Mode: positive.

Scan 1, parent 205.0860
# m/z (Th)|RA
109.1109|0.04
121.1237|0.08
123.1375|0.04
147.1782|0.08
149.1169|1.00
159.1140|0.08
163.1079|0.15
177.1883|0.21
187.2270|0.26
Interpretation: Best ion formula, uncertain: C12H13O3+. A better scan would help confirm this. Much of the strong signal is not assigned to this ion. Retention time: 395 s.

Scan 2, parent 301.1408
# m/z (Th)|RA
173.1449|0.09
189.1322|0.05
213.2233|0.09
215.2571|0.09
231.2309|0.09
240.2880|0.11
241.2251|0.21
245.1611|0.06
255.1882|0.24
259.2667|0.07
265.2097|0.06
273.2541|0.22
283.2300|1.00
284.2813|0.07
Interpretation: Ion formula C16H22NaO4+; adduct and structure open. This ion alone may not settle the call. Retention time: 396 s.

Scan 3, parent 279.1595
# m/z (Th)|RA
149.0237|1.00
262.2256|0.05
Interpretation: Tentatively Dibutyl phthalate, CCCCOC(=O)c1ccccc1C(=O)OCCCC or a related isomer (C16H22O4, [M+H]+). Likely class: Benzene and substituted derivatives. Estimated probability 0.51. Retention time: 397 s.
Possible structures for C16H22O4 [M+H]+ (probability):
  Dibutyl phthalate, CCCCOC(=O)c1ccccc1C(=O)OCCCC, p=0.51
  Diisobutyl phthalate, CC(C)COC(=O)c1ccccc1C(=O)OCC(C)C, p=0.07
  MEHP, CCCCC(CC)COC(=O)c1ccccc1C(=O)O, p=0.05
  none of these, p=0.37
Annotated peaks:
  m/z 149.0237 C8H5O3+

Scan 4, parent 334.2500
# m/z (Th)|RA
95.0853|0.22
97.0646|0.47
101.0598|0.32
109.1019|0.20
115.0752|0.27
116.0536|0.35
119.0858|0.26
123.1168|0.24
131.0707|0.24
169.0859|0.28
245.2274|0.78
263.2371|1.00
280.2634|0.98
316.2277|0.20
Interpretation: Low-mass fragments fit 123.1168 C9H15+, 119.0858 C9H11+, 109.1019 C8H13+. Retention time: 398 s.

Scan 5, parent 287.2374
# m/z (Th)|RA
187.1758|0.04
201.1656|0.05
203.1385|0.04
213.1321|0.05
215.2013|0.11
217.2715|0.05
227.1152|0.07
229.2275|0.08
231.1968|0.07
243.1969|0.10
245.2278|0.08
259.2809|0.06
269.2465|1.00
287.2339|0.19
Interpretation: Best ion formula, uncertain: C20H31O+. A better scan would help confirm this. Much of the strong signal is not assigned to this ion. Retention time: 401 s.

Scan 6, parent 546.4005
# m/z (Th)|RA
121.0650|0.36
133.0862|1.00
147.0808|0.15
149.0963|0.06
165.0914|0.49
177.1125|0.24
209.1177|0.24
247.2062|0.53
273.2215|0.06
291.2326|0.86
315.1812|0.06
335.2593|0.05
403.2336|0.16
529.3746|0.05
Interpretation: Tentatively CCCCCCCCCc1ccc(OCCOCCOCCOCCOCCOCCOCCO)cc1 or a related isomer (C29H52O8, [M+NH4]+). Estimated probability 0.51. Retention time: 401 s.
Possible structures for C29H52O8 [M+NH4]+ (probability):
  CCCCCCCCCc1ccc(OCCOCCOCCOCCOCCOCCOCCO)cc1, p=0.21
  CCCCCCC(C)(C)c1ccc(OCCOCCOCCOCCOCCOCCOCCO)cc1, p=0.17
  none of these, p=0.62
Annotated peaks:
  m/z 121.0650 C8H9O+
  m/z 147.0808 C10H11O+
  m/z 149.0963 C10H13O+
  m/z 165.0914 C10H13O2+
  m/z 209.1177 C12H17O3+
  m/z 247.2062 C17H27O+
  m/z 273.2215 C19H29O+
  m/z 291.2326 C19H31O2+
  m/z 315.1812 C16H27O6+
  m/z 403.2336 C20H35O8+
  m/z 529.3746 C29H53O8+ loss of NH3

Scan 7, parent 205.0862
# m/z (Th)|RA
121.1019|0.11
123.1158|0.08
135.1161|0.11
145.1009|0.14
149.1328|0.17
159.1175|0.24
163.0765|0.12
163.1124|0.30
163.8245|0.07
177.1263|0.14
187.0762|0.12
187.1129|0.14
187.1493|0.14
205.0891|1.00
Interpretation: Best ion formula, uncertain: C12H13O3+. A better scan would help confirm this. Retention time: 403 s.

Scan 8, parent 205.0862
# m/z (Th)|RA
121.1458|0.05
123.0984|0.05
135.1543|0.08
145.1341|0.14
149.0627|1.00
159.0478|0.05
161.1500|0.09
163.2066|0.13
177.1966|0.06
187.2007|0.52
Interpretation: Best ion formula, uncertain: C12H13O3+. A better scan would help confirm this. Much of the strong signal is not assigned to this ion. Retention time: 404 s.

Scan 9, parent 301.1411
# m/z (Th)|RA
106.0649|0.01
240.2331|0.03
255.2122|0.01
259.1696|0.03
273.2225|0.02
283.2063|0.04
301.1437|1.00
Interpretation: Ion formula C16H22NaO4+; adduct and structure open. This ion alone may not settle the call. Retention time: 408 s.

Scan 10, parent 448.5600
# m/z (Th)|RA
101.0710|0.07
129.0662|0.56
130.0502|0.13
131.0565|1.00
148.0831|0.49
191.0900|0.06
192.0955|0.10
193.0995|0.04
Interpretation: Low-mass fragments fit 130.0502 C5H8NO3+, 101.0710 C4H9N2O+. Retention time: 411 s.

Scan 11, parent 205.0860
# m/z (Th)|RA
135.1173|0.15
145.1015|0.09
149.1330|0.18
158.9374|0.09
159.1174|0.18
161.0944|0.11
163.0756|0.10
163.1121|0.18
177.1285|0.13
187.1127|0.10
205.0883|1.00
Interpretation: Best ion formula, uncertain: C12H13O3+. A better scan would help confirm this. Retention time: 412 s.

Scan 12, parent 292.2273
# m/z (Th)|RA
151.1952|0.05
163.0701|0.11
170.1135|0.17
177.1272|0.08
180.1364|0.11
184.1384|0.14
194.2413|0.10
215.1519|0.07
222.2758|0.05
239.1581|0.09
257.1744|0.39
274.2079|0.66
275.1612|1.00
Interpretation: Best ion formula, uncertain: C18H30NO2+. Much of the strong signal is not assigned to this ion. Retention time: 417 s.

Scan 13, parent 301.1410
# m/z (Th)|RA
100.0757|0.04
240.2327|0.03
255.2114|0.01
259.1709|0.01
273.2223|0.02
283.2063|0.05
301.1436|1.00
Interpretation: Ion formula C16H22NaO4+; adduct and structure open. This ion alone may not settle the call. Retention time: 418 s.

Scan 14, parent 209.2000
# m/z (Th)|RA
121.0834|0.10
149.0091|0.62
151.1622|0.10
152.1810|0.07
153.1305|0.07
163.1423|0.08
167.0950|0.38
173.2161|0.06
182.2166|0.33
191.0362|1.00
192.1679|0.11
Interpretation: Reads as siloxane background ion. A better scan would help confirm this. Estimated probability 0.93. Retention time: 420 s.

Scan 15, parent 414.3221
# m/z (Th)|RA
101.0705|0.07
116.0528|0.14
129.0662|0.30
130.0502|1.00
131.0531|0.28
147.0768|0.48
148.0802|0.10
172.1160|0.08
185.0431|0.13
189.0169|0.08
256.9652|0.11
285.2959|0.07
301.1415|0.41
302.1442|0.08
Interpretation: Tentatively Glu-C18:0, CCCCCCCCCCCCCCCCCC(=O)NC(CCC(=O)O)C(=O)O or a related isomer (C23H43NO5, [M+H]+). Retention time: 420 s.

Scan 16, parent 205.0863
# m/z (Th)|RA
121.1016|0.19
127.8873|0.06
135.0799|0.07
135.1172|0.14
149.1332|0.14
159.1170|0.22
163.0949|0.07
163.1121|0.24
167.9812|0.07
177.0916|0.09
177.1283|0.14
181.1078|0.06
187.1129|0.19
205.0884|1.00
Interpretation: Best ion formula, uncertain: C12H13O3+. A better scan would help confirm this. Retention time: 423 s.

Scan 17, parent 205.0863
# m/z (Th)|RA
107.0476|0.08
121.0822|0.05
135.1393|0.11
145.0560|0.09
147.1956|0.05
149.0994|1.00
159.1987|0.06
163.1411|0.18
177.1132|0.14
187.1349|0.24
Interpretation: Best ion formula, uncertain: C12H13O3+. A better scan would help confirm this. Much of the strong signal is not assigned to this ion. Retention time: 424 s.

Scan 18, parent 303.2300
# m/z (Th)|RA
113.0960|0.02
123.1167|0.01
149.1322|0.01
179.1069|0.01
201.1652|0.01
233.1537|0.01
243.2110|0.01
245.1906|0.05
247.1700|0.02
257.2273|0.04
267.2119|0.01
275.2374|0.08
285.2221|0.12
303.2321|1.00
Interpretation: Best ion formula, uncertain: C20H31O2+. Estimated probability 0.80. Retention time: 424 s.
Annotated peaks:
  m/z 113.0960 C7H13O+
  m/z 123.1167 C9H15+
  m/z 149.1322 C11H17+
  m/z 179.1069 C11H15O2+
  m/z 201.1652 C15H21+
  m/z 233.1537 C15H21O2+ loss of C5H10
  m/z 243.2110 C18H27+ loss of C2H4O2
  m/z 245.1906 C17H25O+ loss of C3H6O
  m/z 247.1700 C16H23O2+ loss of C4H8
  m/z 257.2273 C19H29+ loss of CH2O2
  m/z 267.2119 C20H27+ loss of 2 H2O
  m/z 275.2374 C19H31O+ loss of CO
  m/z 285.2221 C20H29O+ loss of H2O
  m/z 303.2321 C20H31O2+ precursor

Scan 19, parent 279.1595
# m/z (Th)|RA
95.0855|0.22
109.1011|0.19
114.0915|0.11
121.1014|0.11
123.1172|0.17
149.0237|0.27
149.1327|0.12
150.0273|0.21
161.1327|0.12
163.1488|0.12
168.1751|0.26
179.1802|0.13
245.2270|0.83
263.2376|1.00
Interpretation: C16H23O4+; most likely C16H22O4 as [M+H]+. No structure assigned. Much of the strong signal is not assigned to this ion. Retention time: 425 s.

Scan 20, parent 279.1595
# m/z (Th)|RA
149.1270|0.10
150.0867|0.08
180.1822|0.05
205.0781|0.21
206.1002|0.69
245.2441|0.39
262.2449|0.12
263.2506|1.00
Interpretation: Ion formula C16H23O4+; adduct and structure open. A better scan would help confirm this. Much of the strong signal is not assigned to this ion. Retention time: 426 s.

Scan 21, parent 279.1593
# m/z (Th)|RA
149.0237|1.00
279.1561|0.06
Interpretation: Tentatively Dibutyl phthalate, CCCCOC(=O)c1ccccc1C(=O)OCCCC or a related isomer (C16H22O4, [M+H]+). Estimated probability 0.52. Retention time: 427 s.
Possible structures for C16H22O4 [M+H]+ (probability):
  Dibutyl phthalate, CCCCOC(=O)c1ccccc1C(=O)OCCCC, p=0.52
  Diisobutyl phthalate, CC(C)COC(=O)c1ccccc1C(=O)OCC(C)C, p=0.07
  MEHP, CCCCC(CC)COC(=O)c1ccccc1C(=O)O, p=0.05
  none of these, p=0.36
Annotated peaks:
  m/z 149.0237 C8H5O3+

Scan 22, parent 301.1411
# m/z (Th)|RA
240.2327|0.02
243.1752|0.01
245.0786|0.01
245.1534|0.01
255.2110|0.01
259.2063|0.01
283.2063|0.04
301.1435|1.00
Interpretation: Ion formula C16H22NaO4+; adduct and structure open. This ion alone may not settle the call. Retention time: 429 s.

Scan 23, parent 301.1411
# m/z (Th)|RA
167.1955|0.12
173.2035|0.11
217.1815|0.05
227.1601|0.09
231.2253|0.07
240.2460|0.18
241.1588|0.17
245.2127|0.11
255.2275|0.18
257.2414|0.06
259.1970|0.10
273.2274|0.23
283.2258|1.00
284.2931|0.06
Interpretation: Ion formula C16H22NaO4+; adduct and structure open. This ion alone may not settle the call. Retention time: 429 s.

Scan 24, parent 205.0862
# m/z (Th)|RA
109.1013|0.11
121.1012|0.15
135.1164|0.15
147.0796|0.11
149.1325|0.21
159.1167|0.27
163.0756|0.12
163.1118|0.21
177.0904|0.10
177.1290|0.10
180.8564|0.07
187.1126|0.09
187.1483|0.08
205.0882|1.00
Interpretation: Best ion formula, uncertain: C12H13O3+. A better scan would help confirm this. Retention time: 432 s.

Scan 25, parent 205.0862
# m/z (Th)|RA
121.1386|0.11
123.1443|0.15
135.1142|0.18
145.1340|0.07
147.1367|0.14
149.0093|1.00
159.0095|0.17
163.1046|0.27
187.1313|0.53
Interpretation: Best ion formula, uncertain: C12H13O3+. A better scan would help confirm this. Much of the strong signal is not assigned to this ion. Retention time: 433 s.

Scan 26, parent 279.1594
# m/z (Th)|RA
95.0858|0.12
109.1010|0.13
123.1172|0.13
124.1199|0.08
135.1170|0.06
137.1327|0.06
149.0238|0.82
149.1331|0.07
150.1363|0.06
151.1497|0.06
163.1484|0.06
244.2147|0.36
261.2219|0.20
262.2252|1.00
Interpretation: C16H23O4+; most likely C16H22O4 as [M+H]+. No structure assigned. Retention time: 435 s.

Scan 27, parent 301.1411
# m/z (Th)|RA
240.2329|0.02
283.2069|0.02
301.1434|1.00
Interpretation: Ion formula C16H22NaO4+; adduct and structure open. This ion alone may not settle the call. Retention time: 438 s.

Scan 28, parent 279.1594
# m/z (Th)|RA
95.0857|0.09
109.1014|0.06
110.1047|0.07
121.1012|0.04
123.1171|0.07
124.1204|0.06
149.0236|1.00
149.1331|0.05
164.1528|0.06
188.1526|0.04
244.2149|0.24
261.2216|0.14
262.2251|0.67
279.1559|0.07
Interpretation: C16H23O4+; most likely C16H22O4 as [M+H]+. No structure assigned. Retention time: 447 s.

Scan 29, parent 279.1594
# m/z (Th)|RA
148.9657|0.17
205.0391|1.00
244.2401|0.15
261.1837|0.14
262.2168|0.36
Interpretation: Ion formula C16H23O4+; adduct and structure open. A better scan would help confirm this. Much of the strong signal is not assigned to this ion. Retention time: 448 s.

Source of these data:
Instrument: LTQ Velos ETD
Sample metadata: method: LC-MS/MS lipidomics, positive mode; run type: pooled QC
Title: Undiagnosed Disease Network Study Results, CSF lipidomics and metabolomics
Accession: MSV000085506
